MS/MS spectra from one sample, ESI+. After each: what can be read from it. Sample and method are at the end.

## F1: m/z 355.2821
strong (>30%): 355.280 [precursor]
medium (5-30%): 95.085 [C7H11+] 97.101 [C7H13+] 103.075 [C5H11O2+] 109.101 [C8H13+] 123.116 [C9H15+] 155.142 [C10H19O+] 245.225 [C18H29+ (loss of C3H10O4)] 263.235 [C18H31O+ (loss of C3H8O3)] 285.008
Assignment: Likely formula C21H38O4 ([M+H]+, ion C21H39O4+). Observed at 1475 s.

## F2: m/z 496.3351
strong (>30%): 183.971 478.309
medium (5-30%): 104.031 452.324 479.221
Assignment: Tentative composition C24H51NO7P+. Observed at 1492 s.

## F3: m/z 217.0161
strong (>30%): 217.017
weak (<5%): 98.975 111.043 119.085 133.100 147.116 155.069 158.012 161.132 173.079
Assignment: By mass alone: 111.043 C6H7O2+. No formula scored well. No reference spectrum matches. Observed at 1503 s.

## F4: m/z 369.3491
strong (>30%): 369.350 [precursor]
medium (5-30%): 109.101 [C8H13+] 135.116 [C10H15+] 147.116 [C11H15+] 149.132 [C11H17+] 161.132 [C12H17+] 175.147 [C13H19+ (loss of C14H26)] 189.163 [C14H21+ (loss of C13H24)] 309.277 310.281
Assignment: Composition C27H45+; not identified further. Class: Steroids and steroid derivatives. Observed at 1507 s.

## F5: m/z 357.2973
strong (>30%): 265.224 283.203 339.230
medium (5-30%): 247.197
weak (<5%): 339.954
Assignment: Composition C21H41O4+; not identified further. A better scan would help confirm this. Much of the strong signal is not assigned to this ion. Observed at 1512 s.

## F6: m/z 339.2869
strong (>30%): 339.287 [precursor]
medium (5-30%): 95.085 [C7H11+] 97.101 [C7H13+] 109.101 [C8H13+] 111.116 [C8H15+] 121.100 [C9H13+] 135.116 [C10H15+] 149.131 [C11H17+ (loss of C10H22O3)] 247.240 [C18H31+ (loss of C3H8O3)] 265.251 [C18H33O+ (loss of C3H6O2)]
Assignment: Likely formula C21H40O4 ([M+H-H2O]+, ion C21H39O3+). Observed at 1515 s.

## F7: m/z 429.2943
strong (>30%): 429.295 [precursor]
medium (5-30%): 98.984 369.297 [C22H41O4+ (loss of C3HNa)] 370.301
weak (<5%): 144.101 149.043 165.090 [C10H13O2+] 208.951 267.267 [C18H35O+ (loss of C7H7NaO3)] 359.026
Assignment: Tentatively the lipid MG 22:4 (C25H42O4, [M+Na]+). Another ion of the same compound would help confirm this. Observed at 1516 s.

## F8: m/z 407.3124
strong (>30%): 315.266 [C22H35O+ (loss of C3H8O3)] 407.313 [precursor]
medium (5-30%): 119.085 [C9H11+] 121.101 [C9H13+] 133.100 [C10H13+] 135.116 [C10H15+] 203.178 [C15H23+] 205.194 [C15H25+] 217.194 [C16H25+ (loss of C9H18O4)] 297.256 [C22H33+ (loss of C3H10O4)]
Assignment: Likely formula C25H42O4 ([M+H]+, ion C25H43O4+). Observed at 1517 s.

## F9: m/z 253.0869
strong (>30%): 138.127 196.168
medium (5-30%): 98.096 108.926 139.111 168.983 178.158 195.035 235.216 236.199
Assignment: By mass alone: 139.111 C9H15O+. No formula scored well. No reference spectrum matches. Observed at 1521 s.

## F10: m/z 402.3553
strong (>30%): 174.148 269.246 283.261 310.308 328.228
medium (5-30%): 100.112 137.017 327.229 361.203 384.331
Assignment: By mass alone: 174.148 C9H20NO2+, 100.112 C6H14N+. No formula scored well. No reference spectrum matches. Observed at 1525 s.

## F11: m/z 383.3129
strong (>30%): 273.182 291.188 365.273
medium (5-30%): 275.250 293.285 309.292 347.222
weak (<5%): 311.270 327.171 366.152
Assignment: Composition C23H43O4+; not identified further. A better scan would help confirm this. Much of the strong signal is not assigned to this ion. Observed at 1533 s.

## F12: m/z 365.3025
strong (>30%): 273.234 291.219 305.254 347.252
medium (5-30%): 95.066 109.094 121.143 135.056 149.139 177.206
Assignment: Composition C23H41O3+; not identified further. A better scan would help confirm this. Much of the strong signal is not assigned to this ion. Observed at 1534 s.

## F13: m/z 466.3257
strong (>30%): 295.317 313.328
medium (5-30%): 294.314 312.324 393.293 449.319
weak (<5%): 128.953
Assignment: Composition C23H49NO6P+; not identified further. A better scan would help confirm this. Much of the strong signal is not assigned to this ion. Observed at 1551 s.

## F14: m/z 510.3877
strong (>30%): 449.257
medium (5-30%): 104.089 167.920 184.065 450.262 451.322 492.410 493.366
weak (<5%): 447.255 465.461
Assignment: Composition C26H57NO6P+; not identified further. A better scan would help confirm this. Much of the strong signal is not assigned to this ion. Observed at 1563 s.

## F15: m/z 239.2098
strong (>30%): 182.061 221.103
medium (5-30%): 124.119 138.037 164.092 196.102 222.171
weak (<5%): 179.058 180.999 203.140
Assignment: Composition C14H27N2O+; not identified further. A better scan would help confirm this. Much of the strong signal is not assigned to this ion. Observed at 1571 s.

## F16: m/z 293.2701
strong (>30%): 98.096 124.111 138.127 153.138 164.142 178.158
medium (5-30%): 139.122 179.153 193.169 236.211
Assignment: By mass alone: 164.142 C11H18N+, 153.138 C9H17N2+, 139.122 C8H15N2+, 138.127 C9H16N+, 124.111 C8H14N+, 98.096 C6H12N+. No formula scored well. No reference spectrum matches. Observed at 1591 s.

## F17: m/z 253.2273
strong (>30%): 196.168 [C12H22NO+ (loss of C3H7N)] 253.226 [precursor]
medium (5-30%): 98.096 [C6H12N+ (loss of C9H17NO)] 138.127 [C9H16N+ (loss of C6H13NO)] 139.111 [C9H15O+ (loss of C6H14N2)] 168.983 178.158 [C12H20N+ (loss of C3H9NO)] 235.216 [C15H27N2+ (loss of H2O)] 236.199 [C15H26NO+ (loss of NH3)]
weak (<5%): 108.926
Assignment: Likely formula C15H28N2O ([M+H]+, ion C15H29N2O+). Observed at 1592 s.

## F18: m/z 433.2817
strong (>30%): 216.137 [C14H18NO+] 433.283 [precursor]
medium (5-30%): 231.148 [C14H19N2O+] 341.282 375.205 [C24H27N2O2+ (loss of C4H10)] 377.220 [C24H29N2O2+ (loss of C4H8)] 416.256 [C28H34NO2+ (loss of NH3)] 418.259 [C27H34N2O2+•]
weak (<5%): 98.984 258.184 [C17H24NO+ (loss of C11H13NO)]
Assignment: [M+H]+ of C28H36N2O2; best candidate, uncertain: CCOc1ccc2c(c1)C(C)=CC(C)(C)N2c1cc(OCC)cc2c1NC(C)(C)C=C2C. Class: Quinolines and derivatives. Observed at 1594 s.
Candidates for C28H36N2O2 [M+H]+, with the chance of each: CCOc1ccc2c(c1)C(C)=CC(C)(C)N2c1cc(OCC)cc2c1NC(C)(C)C=C2C 0.60; other 0.40

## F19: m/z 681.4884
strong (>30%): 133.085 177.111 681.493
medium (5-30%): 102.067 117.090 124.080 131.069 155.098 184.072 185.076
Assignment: By mass alone: 133.085 C6H13O3+, 117.090 C6H13O2+. No formula scored well. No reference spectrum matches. Observed at 1598 s.

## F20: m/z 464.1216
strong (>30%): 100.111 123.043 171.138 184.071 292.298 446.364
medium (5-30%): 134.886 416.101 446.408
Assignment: By mass alone: 171.138 C10H19O2+, 100.111 C6H14N+. No formula scored well. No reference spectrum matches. Observed at 1619 s.

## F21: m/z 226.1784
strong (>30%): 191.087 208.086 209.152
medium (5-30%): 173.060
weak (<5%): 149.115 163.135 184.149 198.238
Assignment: Tentative composition C13H24NO2+. Much of the strong signal is not assigned to this ion. Observed at 1632 s.

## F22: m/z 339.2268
strong (>30%): 339.227 [precursor]
medium (5-30%): 95.085 [C7H11+] 97.101 [C7H13+] 109.100 [C8H13+] 121.100 [C9H13+] 123.116 [C9H15+] 135.116 [C10H15+] 149.131 [C11H17+ (loss of C10H15NaO2)] 265.251 322.343
Assignment: Tentative composition C21H32NaO2+. Observed at 1633 s.

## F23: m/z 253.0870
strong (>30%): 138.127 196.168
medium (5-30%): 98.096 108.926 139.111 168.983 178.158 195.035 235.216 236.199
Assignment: By mass alone: 139.111 C9H15O+. No formula scored well. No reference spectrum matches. Observed at 1656 s.

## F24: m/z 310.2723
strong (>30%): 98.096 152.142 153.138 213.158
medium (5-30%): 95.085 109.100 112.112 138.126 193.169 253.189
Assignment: Tentative composition C19H36NO2+. A better scan would help confirm this. Observed at 1683 s.

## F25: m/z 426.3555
strong (>30%): 366.371 426.355 [precursor]
medium (5-30%): 95.085 [C7H11+] 106.887 121.100 [C9H13+] 128.953 135.117 [C10H15+] 144.102 164.106 [C10H14NO+] 265.244
Assignment: Tentative composition C25H48NO4+. A better scan would help confirm this. Observed at 1684 s.

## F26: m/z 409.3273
strong (>30%): 95.085 [C7H11+] 151.074 [C9H11O2+] 299.272 [C22H35+ (loss of C3H10O4)] 317.282 [C22H37O+ (loss of C3H8O3)]
medium (5-30%): 107.085 [C8H11+] 109.101 [C8H13+] 121.100 [C9H13+] 123.116 [C9H15+] 135.116 [C10H15+] 205.194 [C15H25+]
Assignment: Likely the lipid MG 22:3 (C25H44O4, [M+H]+). Observed at 1690 s.

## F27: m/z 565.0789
strong (>30%): 104.106 [C5H14NO+] 184.072 [C5H15NO4P+] 195.035
medium (5-30%): 116.968 117.009 128.953 228.883 310.992 [C5H13O11P2+] 329.005 371.052 [C15H16O9P+ (loss of CH11N2O7P)]
Assignment: Tentatively dTDP-D-glucose, Cc1cn(C2CC(O)C(COP(=O)(O)OP(=O)(O)OC3OC(CO)C(O)C(O)C3O)O2)c(=O)[nH]c1=O or a related isomer (C16H26N2O16P2, [M+H]+). A better scan would help confirm this. Observed at 1692 s.
Candidates for C16H26N2O16P2 [M+H]+, with the chance of each: dTDP-D-glucose, Cc1cn(C2CC(O)C(COP(=O)(O)OP(=O)(O)OC3OC(CO)C(O)C(O)C3O)O2)c(=O)[nH]c1=O 0.52; other 0.48

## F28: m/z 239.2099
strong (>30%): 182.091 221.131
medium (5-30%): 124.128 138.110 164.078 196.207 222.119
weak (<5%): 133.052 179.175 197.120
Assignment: Composition C14H27N2O+; not identified further. A better scan would help confirm this. Much of the strong signal is not assigned to this ion. Observed at 1704 s.

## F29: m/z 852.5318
strong (>30%): 184.072 [C5H15NO4P+]
medium (5-30%): 91.054 [C7H7+] 93.069 [C7H9+] 105.069 [C8H9+] 109.100 [C8H13+] 117.069 [C9H9+] 121.100 [C9H13+] 131.085 [C10H11+] 135.116 [C10H15+] 339.286 [C21H39O3+]
Assignment: Tentatively the lipid PS 40:6;O (C46H78NO11P, [M+H]+). Observed at 1707 s.

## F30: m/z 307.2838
strong (>30%): 98.096 [C6H12N+] 138.127 [C9H16N+ (loss of C9H19N3)] 153.138 [C9H17N2+ (loss of C9H18N2)] 178.158 [C12H20N+ (loss of C6H15N3)] 250.226 [C15H28N3+ (loss of C3H7N)]
medium (5-30%): 139.122 [C8H15N2+ (loss of C10H20N2)] 179.153 [C11H19N2+ (loss of C7H16N2)] 193.168 [C12H21N2+ (loss of C6H14N2)] 235.215 [C15H27N2+ (loss of C3H8N2)] 290.257 [C18H32N3+ (loss of NH3)]
Assignment: Tentatively CCC1CC(=NN=C2CC(C)(C)NC(C)(C)C2)CC(C)(C)N1 or a related isomer (C18H34N4, [M+H]+). Observed at 1712 s.
Candidates for C18H34N4 [M+H]+, with the chance of each: CC1(C)CC(=NN=C2CC(C)(C)NC(C)(C)C2)CC(C)(C)N1 0.22; CCC1CC(=NN=C2CC(C)(C)NC(C)(C)C2)CC(C)(C)N1 0.09; other 0.69

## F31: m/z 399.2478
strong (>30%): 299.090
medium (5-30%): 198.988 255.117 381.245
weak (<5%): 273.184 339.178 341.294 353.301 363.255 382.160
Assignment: Composition C18H40O7P+; not identified further. A better scan would help confirm this. Much of the strong signal is not assigned to this ion. Observed at 1715 s.

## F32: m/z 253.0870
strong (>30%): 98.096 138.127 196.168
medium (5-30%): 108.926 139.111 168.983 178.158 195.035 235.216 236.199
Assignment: By mass alone: 139.111 C9H15O+. No formula scored well. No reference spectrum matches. Observed at 1722 s.

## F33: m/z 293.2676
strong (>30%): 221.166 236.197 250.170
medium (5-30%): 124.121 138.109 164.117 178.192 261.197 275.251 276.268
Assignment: Composition C17H33N4+; not identified further. A better scan would help confirm this. Much of the strong signal is not assigned to this ion. Observed at 1728 s.

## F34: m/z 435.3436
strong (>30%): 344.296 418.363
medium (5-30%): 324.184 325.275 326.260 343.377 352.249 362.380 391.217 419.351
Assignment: Composition C27H47O4+; not identified further. A better scan would help confirm this. Much of the strong signal is not assigned to this ion. Observed at 1740 s.

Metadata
Source: Mus musculus
Material: lung
Strain: C57BL/6J
Method: LC-MS/MS lipidomics, HSS T3 column, Velos Orbitrap, positive mode
Study: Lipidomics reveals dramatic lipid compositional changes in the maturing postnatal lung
